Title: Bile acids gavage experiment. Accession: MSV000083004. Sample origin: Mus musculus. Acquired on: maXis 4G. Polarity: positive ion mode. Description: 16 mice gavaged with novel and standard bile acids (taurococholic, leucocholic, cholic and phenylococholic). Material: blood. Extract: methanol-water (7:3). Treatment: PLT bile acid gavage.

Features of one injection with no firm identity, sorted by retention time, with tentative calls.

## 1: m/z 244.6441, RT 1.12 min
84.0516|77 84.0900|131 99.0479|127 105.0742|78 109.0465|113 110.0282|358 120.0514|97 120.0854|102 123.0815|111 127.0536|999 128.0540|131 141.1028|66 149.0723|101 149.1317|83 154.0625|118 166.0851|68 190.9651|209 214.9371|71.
No confident formula. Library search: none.

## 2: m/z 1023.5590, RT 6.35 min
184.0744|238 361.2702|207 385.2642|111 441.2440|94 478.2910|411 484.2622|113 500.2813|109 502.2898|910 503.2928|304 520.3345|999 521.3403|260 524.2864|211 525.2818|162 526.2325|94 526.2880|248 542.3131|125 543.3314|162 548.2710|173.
Ion formula probably C47H90N2NaO16P2+. Another ion of the same compound would help confirm this.

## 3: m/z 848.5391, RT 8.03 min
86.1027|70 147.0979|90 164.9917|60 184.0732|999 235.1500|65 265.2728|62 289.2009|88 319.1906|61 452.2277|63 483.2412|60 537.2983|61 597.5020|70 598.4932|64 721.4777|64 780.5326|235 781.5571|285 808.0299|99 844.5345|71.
Tentatively the lipid PS 41:7 (C47H78NO10P, [M+H]+).
Assigned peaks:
235.1500: C18H19+
289.2009: C15H29O5+
319.1906: C19H27O4+
483.2412: C28H35O7+
537.2983: C29H46O7P+
598.4932: C35H69NO4P+

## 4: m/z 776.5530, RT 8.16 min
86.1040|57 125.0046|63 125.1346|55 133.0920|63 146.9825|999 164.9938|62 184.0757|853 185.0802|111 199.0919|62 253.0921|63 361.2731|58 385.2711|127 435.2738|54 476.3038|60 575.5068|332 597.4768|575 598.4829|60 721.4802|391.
Ion formula probably C45H79NO7P+. This scan alone may not settle the call.
Assigned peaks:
164.9938: C4H6O5P+
361.2731: C23H37O3+
385.2711: C18H42O6P+
575.5068: C37H67O4+

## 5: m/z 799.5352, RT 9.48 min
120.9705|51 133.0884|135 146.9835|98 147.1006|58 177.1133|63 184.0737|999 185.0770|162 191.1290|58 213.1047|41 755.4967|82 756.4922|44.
Ion formula probably C45H78NNaO7P+. The selected precursor is its M+1 isotope peak.

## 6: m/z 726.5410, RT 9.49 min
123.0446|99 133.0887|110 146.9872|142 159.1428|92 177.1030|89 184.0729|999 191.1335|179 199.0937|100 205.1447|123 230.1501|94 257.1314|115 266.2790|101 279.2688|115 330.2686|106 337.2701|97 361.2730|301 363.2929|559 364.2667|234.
Ion formula probably C41H77NO7P+.
Assigned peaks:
123.0446: C7H7O2+
205.1447: C10H21O4+
279.2688: C19H35O+
361.2730: C23H37O3+
364.2667: C25H34NO+

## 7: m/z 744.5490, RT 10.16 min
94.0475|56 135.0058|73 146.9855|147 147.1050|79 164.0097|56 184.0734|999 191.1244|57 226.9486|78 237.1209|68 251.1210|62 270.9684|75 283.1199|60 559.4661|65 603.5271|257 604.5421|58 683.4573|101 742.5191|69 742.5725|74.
Ion formula probably C41H79NO8P+. Class: Glycerophospholipids.
Assigned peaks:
146.9855: C4H4O4P+
164.0097: C4H7NO4P+
604.5421: C35H75NO4P+
